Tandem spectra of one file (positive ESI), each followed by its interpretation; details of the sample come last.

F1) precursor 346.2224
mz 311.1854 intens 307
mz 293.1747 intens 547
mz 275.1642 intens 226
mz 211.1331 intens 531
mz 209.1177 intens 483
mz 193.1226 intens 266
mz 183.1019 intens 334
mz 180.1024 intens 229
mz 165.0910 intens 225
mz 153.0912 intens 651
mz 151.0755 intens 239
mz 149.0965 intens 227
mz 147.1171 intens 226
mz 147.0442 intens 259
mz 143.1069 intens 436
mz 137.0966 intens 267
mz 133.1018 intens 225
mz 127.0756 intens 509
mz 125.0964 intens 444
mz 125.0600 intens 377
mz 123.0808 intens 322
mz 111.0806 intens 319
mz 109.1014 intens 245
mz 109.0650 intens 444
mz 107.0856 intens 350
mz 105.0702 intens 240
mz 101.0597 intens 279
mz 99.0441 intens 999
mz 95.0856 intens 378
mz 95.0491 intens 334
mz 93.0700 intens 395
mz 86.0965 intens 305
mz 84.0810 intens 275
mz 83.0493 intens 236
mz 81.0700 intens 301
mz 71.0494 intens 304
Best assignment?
Tentative composition C17H32NO6+. Retention time: 3.0 min.
Assigned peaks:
- 71.0494: C4H7O+
- 81.0700: C6H9+
- 83.0493: C5H7O+
- 93.0700: C7H9+
- 95.0491: C6H7O+
- 95.0856: C7H11+
- 99.0441: C5H7O2+
- 101.0597: C5H9O2+
- 105.0702: C8H9+
- 107.0856: C8H11+
- 109.0650: C7H9O+
- 109.1014: C8H13+
- 111.0806: C7H11O+
- 123.0808: C8H11O+
- 125.0600: C7H9O2+
- 125.0964: C8H13O+
- 127.0756: C7H11O2+
- 133.1018: C10H13+
- 137.0966: C9H13O+
- 143.1069: C8H15O2+
- 147.0442: C9H7O2+
- 147.1171: C11H15+
- 149.0965: C10H13O+
- 151.0755: C9H11O2+
- 153.0912: C9H13O2+
- 165.0910: C10H13O2+
- 180.1024: C10H14NO2+
- 183.1019: C10H15O3+
- 211.1331: C12H19O3+
- 275.1642: C17H23O3+
- 293.1747: C17H25O4+
- 311.1854: C17H27O5+

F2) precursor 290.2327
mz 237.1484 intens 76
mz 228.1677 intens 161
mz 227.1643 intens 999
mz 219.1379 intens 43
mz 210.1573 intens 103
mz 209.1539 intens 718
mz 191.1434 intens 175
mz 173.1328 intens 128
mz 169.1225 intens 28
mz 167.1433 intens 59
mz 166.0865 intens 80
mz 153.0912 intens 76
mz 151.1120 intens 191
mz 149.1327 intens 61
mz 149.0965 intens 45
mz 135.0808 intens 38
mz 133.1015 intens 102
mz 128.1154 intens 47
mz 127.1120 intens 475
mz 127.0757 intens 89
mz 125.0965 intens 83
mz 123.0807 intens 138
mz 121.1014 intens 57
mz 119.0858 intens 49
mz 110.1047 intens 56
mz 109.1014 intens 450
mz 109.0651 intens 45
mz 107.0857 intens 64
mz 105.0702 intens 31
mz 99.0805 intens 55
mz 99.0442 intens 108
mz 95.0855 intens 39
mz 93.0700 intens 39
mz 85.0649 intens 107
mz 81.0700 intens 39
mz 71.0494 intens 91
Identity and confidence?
Likely formula C15H28O4 ([M+NH4]+, ion C15H32NO4+). Retention time: 2.9 min.
Assigned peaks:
- 71.0494: C4H7O+
- 85.0649: C5H9O+
- 99.0442: C5H7O2+
- 99.0805: C6H11O+
- 107.0857: C8H11+
- 109.0651: C7H9O+
- 109.1014: C8H13+
- 119.0858: C9H11+
- 121.1014: C9H13+
- 123.0807: C8H11O+
- 125.0965: C8H13O+
- 127.0757: C7H11O2+
- 127.1120: C8H15O+
- 133.1015: C10H13+
- 149.0965: C10H13O+
- 149.1327: C11H17+
- 151.1120: C10H15O+
- 153.0912: C9H13O2+
- 173.1328: C13H17+
- 191.1434: C13H19O+
- 209.1539: C13H21O2+
- 227.1643: C13H23O3+

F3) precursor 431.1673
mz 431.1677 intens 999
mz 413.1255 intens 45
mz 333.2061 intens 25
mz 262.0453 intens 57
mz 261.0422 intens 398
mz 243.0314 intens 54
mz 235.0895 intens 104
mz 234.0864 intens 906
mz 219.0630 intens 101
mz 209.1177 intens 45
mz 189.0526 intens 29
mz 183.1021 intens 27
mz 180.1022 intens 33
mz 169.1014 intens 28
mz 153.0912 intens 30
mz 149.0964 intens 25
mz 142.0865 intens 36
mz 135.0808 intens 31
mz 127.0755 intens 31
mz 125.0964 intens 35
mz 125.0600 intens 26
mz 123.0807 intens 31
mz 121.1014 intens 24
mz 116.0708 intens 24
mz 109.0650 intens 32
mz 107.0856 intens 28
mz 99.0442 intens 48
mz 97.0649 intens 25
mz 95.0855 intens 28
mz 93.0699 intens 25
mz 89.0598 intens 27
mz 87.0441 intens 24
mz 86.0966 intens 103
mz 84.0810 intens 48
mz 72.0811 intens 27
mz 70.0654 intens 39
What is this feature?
By mass alone: 99.0442 C5H7O2+, 86.0966 C5H12N+, 84.0810 C5H10N+. Retention time: 3.0 min.

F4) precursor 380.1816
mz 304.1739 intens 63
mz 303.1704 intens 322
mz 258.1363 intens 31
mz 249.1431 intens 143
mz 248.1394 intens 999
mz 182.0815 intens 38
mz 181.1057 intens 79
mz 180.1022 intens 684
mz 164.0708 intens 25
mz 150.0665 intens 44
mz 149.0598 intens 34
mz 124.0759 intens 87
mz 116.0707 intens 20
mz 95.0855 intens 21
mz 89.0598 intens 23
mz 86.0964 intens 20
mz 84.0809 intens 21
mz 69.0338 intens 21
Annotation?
Tentative composition C18H26N3O6+. Retention time: 3.0 min.
Assigned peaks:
- 124.0759: C7H10NO+
- 150.0665: C7H8N3O+
- 180.1022: C10H14NO2+
- 248.1394: C13H18N3O2+
- 303.1704: C17H23N2O3+

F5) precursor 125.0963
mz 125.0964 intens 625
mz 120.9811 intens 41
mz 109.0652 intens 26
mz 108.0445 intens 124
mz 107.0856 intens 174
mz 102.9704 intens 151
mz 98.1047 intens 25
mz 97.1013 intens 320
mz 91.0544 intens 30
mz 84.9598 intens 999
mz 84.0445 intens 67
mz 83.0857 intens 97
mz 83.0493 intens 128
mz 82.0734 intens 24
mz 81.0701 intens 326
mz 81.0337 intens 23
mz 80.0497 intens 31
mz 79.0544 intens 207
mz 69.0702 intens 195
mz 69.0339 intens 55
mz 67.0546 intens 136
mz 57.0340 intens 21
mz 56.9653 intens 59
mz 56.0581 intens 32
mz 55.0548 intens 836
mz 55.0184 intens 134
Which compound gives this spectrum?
Tentative composition C8H13O+. Retention time: 3.0 min.
Assigned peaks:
- 55.0184: C3H3O+
- 55.0548: C4H7+
- 67.0546: C5H7+
- 69.0339: C4H5O+
- 69.0702: C5H9+
- 79.0544: C6H7+
- 81.0701: C6H9+
- 83.0493: C5H7O+
- 83.0857: C6H11+
- 97.1013: C7H13+
- 107.0856: C8H11+
- 125.0964: C8H13O+ precursor

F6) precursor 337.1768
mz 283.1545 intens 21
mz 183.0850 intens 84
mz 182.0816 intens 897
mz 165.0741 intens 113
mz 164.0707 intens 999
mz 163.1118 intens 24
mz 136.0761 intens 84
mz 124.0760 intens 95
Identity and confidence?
Likely formula C17H24N2O5 ([M+H]+, ion C17H25N2O5+). This scan alone may not settle the call. Retention time: 3.0 min.
Assigned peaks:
- 124.0760: C7H10NO+
- 136.0761: C8H10NO+
- 164.0707: C9H10NO2+
- 182.0816: C9H12NO3+

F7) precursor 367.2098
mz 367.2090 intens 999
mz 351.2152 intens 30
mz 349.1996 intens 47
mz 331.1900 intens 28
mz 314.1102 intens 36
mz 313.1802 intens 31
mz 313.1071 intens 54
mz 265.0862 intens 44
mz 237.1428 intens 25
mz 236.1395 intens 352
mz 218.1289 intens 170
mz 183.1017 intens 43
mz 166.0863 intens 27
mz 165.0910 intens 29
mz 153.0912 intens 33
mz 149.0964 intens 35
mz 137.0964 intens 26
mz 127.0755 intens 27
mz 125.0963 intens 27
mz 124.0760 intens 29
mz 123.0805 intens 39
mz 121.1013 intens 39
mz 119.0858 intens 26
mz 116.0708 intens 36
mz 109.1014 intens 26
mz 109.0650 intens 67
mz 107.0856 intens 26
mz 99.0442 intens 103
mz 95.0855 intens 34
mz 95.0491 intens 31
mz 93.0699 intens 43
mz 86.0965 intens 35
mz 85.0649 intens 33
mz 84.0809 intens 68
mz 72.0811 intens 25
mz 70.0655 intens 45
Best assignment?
Neutral losses: H2O to 349.1996. By mass alone: 149.0964 C10H13O+, 137.0964 C9H13O+, 127.0755 C7H11O2+, 125.0963 C8H13O+, 124.0760 C7H10NO+, 123.0805 C8H11O+, 121.1013 C9H13+, 119.0858 C9H11+, 116.0708 C5H10NO2+, 109.1014 C8H13+, 109.0650 C7H9O+, 107.0856 C8H11+, 99.0442 C5H7O2+, 95.0855 C7H11+, 95.0491 C6H7O+, 93.0699 C7H9+, 86.0965 C5H12N+, 85.0649 C5H9O+, 84.0809 C5H10N+, 72.0811 C4H10N+, 70.0655 C4H8N+. Commonly read as 84.0809 (lysine or pipecolate immonium), though other structures fit. Retention time: 2.9 min.

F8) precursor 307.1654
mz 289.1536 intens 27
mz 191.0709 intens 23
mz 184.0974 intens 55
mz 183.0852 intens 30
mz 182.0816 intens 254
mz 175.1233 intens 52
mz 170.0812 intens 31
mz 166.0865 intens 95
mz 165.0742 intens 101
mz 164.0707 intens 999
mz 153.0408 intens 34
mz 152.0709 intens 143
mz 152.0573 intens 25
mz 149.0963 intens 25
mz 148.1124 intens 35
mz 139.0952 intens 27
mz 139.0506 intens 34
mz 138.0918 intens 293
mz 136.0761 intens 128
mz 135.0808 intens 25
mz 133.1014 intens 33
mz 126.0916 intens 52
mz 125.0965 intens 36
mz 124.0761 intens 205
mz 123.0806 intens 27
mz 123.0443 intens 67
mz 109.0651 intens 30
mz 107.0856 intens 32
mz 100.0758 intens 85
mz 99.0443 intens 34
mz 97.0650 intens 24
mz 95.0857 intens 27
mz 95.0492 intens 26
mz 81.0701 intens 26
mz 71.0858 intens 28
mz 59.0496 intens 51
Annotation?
Tentative composition C16H23N2O4+. This scan alone may not settle the call. Retention time: 2.9 min.
Assigned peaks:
- 59.0496: C3H7O+
- 100.0758: C5H10NO+
- 123.0443: C7H7O2+
- 124.0761: C7H10NO+
- 126.0916: C7H12NO+
- 136.0761: C8H10NO+
- 138.0918: C8H12NO+
- 152.0709: C8H10NO2+
- 164.0707: C9H10NO2+
- 166.0865: C9H12NO2+
- 175.1233: C11H15N2+
- 182.0816: C9H12NO3+
- 184.0974: C9H14NO3+

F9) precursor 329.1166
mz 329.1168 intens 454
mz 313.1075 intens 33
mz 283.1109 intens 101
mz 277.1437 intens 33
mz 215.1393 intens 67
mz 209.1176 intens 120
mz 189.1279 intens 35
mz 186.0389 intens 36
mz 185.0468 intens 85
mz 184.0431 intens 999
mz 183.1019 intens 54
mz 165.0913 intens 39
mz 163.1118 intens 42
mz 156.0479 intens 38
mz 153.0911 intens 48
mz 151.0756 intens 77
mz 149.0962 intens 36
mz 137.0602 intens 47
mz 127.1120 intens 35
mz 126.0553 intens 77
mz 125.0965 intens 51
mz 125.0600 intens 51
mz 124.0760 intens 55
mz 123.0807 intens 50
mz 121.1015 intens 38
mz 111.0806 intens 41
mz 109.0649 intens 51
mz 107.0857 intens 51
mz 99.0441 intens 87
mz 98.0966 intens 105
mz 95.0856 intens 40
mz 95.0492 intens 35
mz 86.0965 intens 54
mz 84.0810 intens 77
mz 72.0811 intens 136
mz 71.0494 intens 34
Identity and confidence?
Likely formula C14H20N2O5S ([M+H]+, ion C14H21N2O5S+). This scan alone may not settle the call. Retention time: 2.9 min.
Assigned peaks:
- 72.0811: C4H10N+
- 84.0810: C5H10N+
- 86.0965: C5H12N+
- 95.0856: C7H11+
- 98.0966: C6H12N+
- 99.0441: C5H7O2+
- 107.0857: C8H11+
- 109.0649: C7H9O+
- 111.0806: C7H11O+
- 123.0807: C8H11O+
- 124.0760: C7H10NO+
- 125.0600: C7H9O2+
- 125.0965: C8H13O+
- 126.0553: C6H8NO2+
- 137.0602: C8H9O2+
- 151.0756: C9H11O2+
- 153.0911: C9H13O2+
- 163.1118: C11H15O+
- 183.1019: C10H15O3+
- 184.0431: C8H10NO2S+
- 209.1176: C12H17O3+
- 215.1393: C10H19N2O3+
- 283.1109: C13H19N2O3S+
- 329.1168: C14H21N2O5S+ precursor

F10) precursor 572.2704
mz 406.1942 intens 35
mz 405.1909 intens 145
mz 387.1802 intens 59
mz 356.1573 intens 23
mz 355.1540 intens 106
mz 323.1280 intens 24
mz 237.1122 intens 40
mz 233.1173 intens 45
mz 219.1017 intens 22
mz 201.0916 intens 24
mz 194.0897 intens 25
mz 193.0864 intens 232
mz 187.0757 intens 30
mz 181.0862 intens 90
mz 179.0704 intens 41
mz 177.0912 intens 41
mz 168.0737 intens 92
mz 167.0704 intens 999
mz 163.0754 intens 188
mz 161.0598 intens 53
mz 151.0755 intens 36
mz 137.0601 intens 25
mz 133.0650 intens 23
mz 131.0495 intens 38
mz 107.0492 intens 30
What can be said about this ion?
Tentatively Ssioriside, COc1cc(CC(CO)C(COC2OCC(O)C(O)C2O)Cc2cc(OC)c(O)c(OC)c2)cc(OC)c1O or a related isomer (C27H38O12, [M+NH4]+). Class: Lignan glycosides. Retention time: 2.9 min.
Assigned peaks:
- 161.0598: C10H9O2+
- 163.0754: C10H11O2+
- 167.0704: C9H11O3+
- 177.0912: C11H13O2+
- 179.0704: C10H11O3+
- 181.0862: C10H13O3+
- 193.0864: C11H13O3+
- 233.1173: C14H17O3+
- 405.1909: C22H29O7+
Candidates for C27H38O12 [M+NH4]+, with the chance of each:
- Ssioriside, COc1cc(CC(CO)C(COC2OCC(O)C(O)C2O)Cc2cc(OC)c(O)c(OC)c2)cc(OC)c1O 0.69
- not listed 0.31

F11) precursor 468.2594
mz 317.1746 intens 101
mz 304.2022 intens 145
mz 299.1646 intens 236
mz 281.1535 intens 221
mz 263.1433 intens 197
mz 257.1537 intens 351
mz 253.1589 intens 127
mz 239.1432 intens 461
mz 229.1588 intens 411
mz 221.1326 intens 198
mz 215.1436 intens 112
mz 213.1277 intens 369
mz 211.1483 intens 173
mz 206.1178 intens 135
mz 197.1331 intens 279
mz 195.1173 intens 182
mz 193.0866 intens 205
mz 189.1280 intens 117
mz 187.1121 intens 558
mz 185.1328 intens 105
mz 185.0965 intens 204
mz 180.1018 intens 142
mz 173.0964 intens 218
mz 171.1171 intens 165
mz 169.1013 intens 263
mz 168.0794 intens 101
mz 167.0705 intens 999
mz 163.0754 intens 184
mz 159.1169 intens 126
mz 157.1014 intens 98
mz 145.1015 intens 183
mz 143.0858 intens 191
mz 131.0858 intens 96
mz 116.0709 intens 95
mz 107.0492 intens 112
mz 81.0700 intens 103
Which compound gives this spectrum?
Tentative composition C24H38NO8+. Retention time: 3.0 min.
Assigned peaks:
- 81.0700: C6H9+
- 107.0492: C7H7O+
- 131.0858: C10H11+
- 143.0858: C11H11+
- 145.1015: C11H13+
- 157.1014: C12H13+
- 159.1169: C12H15+
- 163.0754: C10H11O2+
- 167.0705: C9H11O3+
- 169.1013: C13H13+
- 171.1171: C13H15+
- 173.0964: C12H13O+
- 180.1018: C10H14NO2+
- 185.0965: C13H13O+
- 185.1328: C14H17+
- 187.1121: C13H15O+
- 189.1280: C13H17O+
- 193.0866: C11H13O3+
- 195.1173: C15H15+
- 197.1331: C15H17+
- 206.1178: C12H16NO2+
- 211.1483: C16H19+
- 213.1277: C15H17O+
- 215.1436: C15H19O+
- 221.1326: C17H17+
- 229.1588: C16H21O+
- 239.1432: C17H19O+
- 253.1589: C18H21O+
- 257.1537: C17H21O2+
- 317.1746: C19H25O4+

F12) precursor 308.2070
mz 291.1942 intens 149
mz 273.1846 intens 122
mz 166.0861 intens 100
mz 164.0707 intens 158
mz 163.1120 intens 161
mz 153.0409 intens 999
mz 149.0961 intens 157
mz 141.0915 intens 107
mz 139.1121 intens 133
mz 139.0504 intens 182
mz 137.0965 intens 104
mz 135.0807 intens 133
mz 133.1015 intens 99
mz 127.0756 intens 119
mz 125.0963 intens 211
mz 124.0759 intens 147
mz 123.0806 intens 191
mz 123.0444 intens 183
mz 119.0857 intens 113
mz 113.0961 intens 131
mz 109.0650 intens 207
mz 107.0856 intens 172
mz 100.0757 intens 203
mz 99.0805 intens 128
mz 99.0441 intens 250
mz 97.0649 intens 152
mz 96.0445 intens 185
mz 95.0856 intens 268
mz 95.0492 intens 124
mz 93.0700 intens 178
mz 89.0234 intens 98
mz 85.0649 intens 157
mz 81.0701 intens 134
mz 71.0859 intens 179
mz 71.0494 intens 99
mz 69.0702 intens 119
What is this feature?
Tentative composition C14H30NO6+. This scan alone may not settle the call. Retention time: 2.9 min.
Assigned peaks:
- 69.0702: C5H9+
- 71.0494: C4H7O+
- 71.0859: C5H11+
- 81.0701: C6H9+
- 85.0649: C5H9O+
- 89.0234: C3H5O3+
- 93.0700: C7H9+
- 95.0492: C6H7O+
- 95.0856: C7H11+
- 96.0445: C5H6NO+
- 97.0649: C6H9O+
- 99.0441: C5H7O2+
- 99.0805: C6H11O+
- 100.0757: C5H10NO+
- 107.0856: C8H11+
- 109.0650: C7H9O+
- 113.0961: C7H13O+
- 119.0857: C9H11+
- 123.0444: C7H7O2+
- 123.0806: C8H11O+
- 124.0759: C7H10NO+
- 125.0963: C8H13O+
- 127.0756: C7H11O2+
- 133.1015: C10H13+
- 135.0807: C9H11O+
- 137.0965: C9H13O+
- 139.1121: C9H15O+
- 141.0915: C8H13O2+
- 149.0961: C10H13O+
- 163.1120: C11H15O+
- 164.0707: C9H10NO2+
- 166.0861: C9H12NO2+

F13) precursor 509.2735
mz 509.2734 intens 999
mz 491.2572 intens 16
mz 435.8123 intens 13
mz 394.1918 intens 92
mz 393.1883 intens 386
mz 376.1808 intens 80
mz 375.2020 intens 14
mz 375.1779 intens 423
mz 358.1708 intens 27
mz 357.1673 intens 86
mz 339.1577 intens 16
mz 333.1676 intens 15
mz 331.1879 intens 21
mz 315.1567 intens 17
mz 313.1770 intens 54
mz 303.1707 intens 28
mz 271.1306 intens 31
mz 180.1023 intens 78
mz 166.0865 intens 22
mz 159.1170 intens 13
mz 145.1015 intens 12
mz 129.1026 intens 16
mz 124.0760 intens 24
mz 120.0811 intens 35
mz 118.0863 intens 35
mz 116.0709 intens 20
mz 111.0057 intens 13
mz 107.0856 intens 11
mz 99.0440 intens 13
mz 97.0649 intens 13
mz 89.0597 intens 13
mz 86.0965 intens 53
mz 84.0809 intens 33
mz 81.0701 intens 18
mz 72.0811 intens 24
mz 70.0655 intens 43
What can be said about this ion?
By mass alone: 124.0760 C7H10NO+, 120.0811 C8H10N+, 118.0863 C5H12NO2+, 86.0965 C5H12N+, 84.0809 C5H10N+, 72.0811 C4H10N+, 70.0655 C4H8N+. Retention time: 3.0 min.

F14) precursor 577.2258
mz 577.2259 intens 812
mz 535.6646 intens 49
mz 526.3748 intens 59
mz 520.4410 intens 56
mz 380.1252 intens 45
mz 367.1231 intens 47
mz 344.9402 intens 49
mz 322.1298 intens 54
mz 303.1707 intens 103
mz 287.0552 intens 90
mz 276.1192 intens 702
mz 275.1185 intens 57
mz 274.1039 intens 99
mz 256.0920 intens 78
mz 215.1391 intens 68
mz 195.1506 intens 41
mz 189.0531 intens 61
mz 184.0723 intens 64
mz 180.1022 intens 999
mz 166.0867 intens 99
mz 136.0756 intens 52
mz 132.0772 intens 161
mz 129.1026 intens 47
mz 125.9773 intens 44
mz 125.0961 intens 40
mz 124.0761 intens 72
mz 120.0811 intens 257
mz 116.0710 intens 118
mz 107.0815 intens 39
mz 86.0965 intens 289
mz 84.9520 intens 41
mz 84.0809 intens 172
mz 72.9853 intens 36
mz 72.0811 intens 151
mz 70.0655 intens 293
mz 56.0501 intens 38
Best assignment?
By mass alone: 136.0756 C8H10NO+, 124.0761 C7H10NO+, 120.0811 C8H10N+, 116.0710 C5H10NO2+, 86.0965 C5H12N+, 84.0809 C5H10N+, 72.0811 C4H10N+, 70.0655 C4H8N+. Commonly read as 120.0811 (phenylalanine immonium), 84.0809 (lysine or pipecolate immonium), 70.0655 (proline immonium), though other structures fit. Retention time: 2.9 min.

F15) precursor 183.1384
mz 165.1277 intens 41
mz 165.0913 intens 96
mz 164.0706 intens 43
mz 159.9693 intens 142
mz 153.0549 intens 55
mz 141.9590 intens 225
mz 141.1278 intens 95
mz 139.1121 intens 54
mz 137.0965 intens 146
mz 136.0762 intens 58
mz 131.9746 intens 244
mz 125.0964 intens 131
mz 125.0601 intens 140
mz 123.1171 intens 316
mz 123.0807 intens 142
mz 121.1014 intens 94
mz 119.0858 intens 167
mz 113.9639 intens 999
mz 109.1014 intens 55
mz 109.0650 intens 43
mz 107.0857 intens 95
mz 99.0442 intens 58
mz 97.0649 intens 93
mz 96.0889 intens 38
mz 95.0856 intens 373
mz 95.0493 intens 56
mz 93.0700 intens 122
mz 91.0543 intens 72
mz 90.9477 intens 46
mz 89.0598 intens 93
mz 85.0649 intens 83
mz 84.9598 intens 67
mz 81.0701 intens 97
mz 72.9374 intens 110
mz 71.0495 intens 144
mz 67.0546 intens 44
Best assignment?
Likely formula C11H18O2 ([M+H]+, ion C11H19O2+). Some main peaks are unassigned, so the spectrum may be mixed. Retention time: 2.9 min.

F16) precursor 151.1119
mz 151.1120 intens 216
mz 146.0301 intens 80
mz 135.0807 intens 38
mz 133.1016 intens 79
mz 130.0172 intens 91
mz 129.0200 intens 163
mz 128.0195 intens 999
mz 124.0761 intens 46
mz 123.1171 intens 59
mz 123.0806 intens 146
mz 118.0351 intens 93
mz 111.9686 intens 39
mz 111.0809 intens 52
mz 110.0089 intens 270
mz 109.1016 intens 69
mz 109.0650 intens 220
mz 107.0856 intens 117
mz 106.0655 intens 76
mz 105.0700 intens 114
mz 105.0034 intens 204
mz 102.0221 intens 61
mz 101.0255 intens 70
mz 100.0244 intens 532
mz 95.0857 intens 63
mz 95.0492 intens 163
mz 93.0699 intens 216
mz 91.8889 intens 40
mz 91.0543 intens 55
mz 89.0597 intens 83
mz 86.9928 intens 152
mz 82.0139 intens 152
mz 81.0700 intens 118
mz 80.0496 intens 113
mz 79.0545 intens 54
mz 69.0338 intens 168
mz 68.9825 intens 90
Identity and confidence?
The ion is C10H15O+. Some main peaks are unassigned, so the spectrum may be mixed. Retention time: 2.9 min.
